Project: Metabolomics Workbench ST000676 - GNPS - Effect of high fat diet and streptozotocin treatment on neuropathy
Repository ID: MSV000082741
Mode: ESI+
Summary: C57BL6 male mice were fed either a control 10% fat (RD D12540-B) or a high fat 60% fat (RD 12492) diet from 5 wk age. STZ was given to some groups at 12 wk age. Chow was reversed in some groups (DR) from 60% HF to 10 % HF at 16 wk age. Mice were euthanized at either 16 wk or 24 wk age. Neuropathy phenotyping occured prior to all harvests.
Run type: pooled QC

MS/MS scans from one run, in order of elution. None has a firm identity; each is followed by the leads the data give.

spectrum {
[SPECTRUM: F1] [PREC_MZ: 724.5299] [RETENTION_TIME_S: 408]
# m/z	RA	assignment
203.1783	1
266.2834	2	C18H36N+
269.2272	2	C20H29+
279.2684	2
361.2738	41	C23H37O3+
364.2595	25	C18H39NO4P+
484.2812	3	C25H43NO6P+
583.5090	15	C39H67O3+
706.5187	2	C41H73NO6P+ (loss of H2O)
724.5283	100	precursor
}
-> A weak lead: PE O-36:5, C41H74NO7P, [M+H]+.

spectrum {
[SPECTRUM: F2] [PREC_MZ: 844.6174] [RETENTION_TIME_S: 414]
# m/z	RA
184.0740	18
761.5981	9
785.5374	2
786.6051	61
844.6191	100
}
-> Best ion formula, uncertain: C48H88NNaO7P+.

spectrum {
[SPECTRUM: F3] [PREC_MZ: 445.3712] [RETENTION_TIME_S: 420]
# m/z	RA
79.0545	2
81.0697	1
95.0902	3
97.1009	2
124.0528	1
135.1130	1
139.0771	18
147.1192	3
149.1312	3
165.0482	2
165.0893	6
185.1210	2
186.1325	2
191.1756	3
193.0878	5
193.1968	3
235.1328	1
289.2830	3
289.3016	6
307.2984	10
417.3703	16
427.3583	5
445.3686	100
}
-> Best ion formula, uncertain: C29H49O3+. This scan alone may not settle the call.

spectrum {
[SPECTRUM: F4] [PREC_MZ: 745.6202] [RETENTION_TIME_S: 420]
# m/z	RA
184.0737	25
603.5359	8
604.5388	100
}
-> Composition C42H86N2O6P+; not identified further.

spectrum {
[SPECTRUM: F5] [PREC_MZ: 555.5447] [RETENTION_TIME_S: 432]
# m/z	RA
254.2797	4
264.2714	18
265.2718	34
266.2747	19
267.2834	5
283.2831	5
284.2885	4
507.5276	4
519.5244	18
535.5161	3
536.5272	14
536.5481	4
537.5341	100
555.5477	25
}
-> Mass differences fit H2O to 537.5341, 2 H2O to 519.5244. No formula scored well. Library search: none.

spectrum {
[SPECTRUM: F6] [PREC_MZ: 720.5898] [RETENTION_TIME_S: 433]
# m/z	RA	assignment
184.0735	28	C5H15NO4P+
579.5359	10	C37H71O4+
720.5913	100	precursor
}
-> Likely the lipid PC O-32:0 (C40H82NO7P, [M+H]+).

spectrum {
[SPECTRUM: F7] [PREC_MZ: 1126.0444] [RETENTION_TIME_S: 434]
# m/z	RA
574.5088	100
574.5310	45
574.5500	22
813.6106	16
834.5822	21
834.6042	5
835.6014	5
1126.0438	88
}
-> Composition C70H138N2NaO6+; not identified further. This ion alone may not settle the call. Much of the strong signal is not assigned to this ion.

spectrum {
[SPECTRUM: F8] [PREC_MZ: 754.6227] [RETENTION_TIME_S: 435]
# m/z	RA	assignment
264.2697	14	C18H34N+
361.2735	6	C23H37O3+
362.2758	9
363.2796	5
392.2916	5
393.2951	4
394.2960	4
562.5533	3
574.5605	30
576.5688	5	C38H74NO2+
592.5685	10	C38H74NO3+
613.5543	100	C41H73O3+
}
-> A weak lead: HexCer 38:2;O2, C44H83NO8, [M+H]+.

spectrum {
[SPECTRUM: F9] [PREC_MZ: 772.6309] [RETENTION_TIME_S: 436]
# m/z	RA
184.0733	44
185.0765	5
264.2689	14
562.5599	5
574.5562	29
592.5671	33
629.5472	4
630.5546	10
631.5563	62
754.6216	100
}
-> Mass differences fit H2O to 754.6216, C6H12O6 to 592.5671. No formula scored well. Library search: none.

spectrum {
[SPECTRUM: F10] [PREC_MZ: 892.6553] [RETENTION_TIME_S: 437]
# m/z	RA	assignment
184.0693	4
264.2692	10	C18H34N+
589.5603	21
614.6266	13	C42H80NO+
614.6456	3
632.6320	22	C42H82NO2+
651.5319	6
651.5758	3
775.4965	3
775.5272	11	C41H77NO10S+•
794.6920	100	C48H92NO7+ (loss of H2O4S)
794.7350	9
807.6562	11	C45H91O11+ (loss of C3H3NS)
810.5931	5	C46H84NO8S+ (loss of C2H10O3)
812.6927	38	C48H94NO8+ (loss of SO3)
832.5060	3
832.5438	4
834.5992	76
856.6155	4
874.6251	13	C48H90O11S+•
874.6486	15	C48H92NO10S+ (loss of H2O)
892.6426	99
}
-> C48H94NO11S+; most likely C48H93NO11S as [M+H]+. No structure assigned. Class: Sphingolipids. This scan alone may not settle the call.

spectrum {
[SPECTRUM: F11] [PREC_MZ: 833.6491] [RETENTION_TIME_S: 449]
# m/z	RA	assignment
648.6022	1
650.5820	12
774.5749	20	C44H82NNaO6P+ (loss of C3H9N)
833.6511	100	precursor
}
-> Likely the lipid SM 42:3;O2 (C47H91N2O6P, [M+Na]+).

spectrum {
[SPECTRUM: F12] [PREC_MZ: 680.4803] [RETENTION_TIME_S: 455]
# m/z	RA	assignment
439.2039	5	C26H32O4P+
495.2668	19	C30H40O4P+
551.3297	25	C34H48O4P+
607.3931	38	C38H56O4P+ (loss of C4H11N)
663.4547	100	C42H64O4P+ (loss of NH3)
680.4823	14	precursor
}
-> [M+NH4]+ of C42H63O4P; best candidate, uncertain: Tris(2,4-di-tert-butylphenyl)phosphate, CC(C)(C)c1ccc(OP(=O)(Oc2ccc(C(C)(C)C)cc2C(C)(C)C)Oc2ccc(C(C)(C)C)cc2C(C)(C)C)c(C(C)(C)C)c1. Class: Organic phosphoric acids and derivatives.
Possible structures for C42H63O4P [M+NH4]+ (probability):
  Tris(2,4-di-tert-butylphenyl)phosphate, CC(C)(C)c1ccc(OP(=O)(Oc2ccc(C(C)(C)C)cc2C(C)(C)C)Oc2ccc(C(C)(C)C)cc2C(C)(C)C)c(C(C)(C)C)c1 (0.61)
  tris(3,5-ditert-butylphenyl) phosphate, CC(C)(C)c1cc(OP(=O)(Oc2cc(C(C)(C)C)cc(C(C)(C)C)c2)Oc2cc(C(C)(C)C)cc(C(C)(C)C)c2)cc(C(C)(C)C)c1 (0.04)
  something else (0.35)

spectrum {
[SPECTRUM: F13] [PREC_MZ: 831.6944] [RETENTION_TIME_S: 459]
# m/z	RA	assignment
184.0726	18	C5H15NO4P+
773.6507	11	C44H90N2O6P+ (loss of C3H6O)
831.6931	100	precursor
}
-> C47H96N2O7P+; most likely C47H95N2O7P as [M+H]+. No structure assigned.

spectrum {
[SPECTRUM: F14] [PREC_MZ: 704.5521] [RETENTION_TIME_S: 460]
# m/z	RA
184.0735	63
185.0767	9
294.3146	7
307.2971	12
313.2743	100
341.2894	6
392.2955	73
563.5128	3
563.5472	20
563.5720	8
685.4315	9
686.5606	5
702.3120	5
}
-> Best ion formula, uncertain: C39H77NO7P+. The selected precursor is its M+2 isotope peak.

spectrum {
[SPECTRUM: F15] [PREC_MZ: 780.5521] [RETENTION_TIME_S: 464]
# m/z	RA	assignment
307.2970	4
389.3045	100	C25H41O3+
392.2911	43	C20H43NO4P+
512.3140	7	C27H47NO6P+
597.4800	5
639.5687	31	C43H75O3+
721.4801	7	C41H70O8P+ (loss of C3H9N)
762.5799	5
}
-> C44H79NO8P+; most likely C44H78NO8P as [M+H]+. No structure assigned.
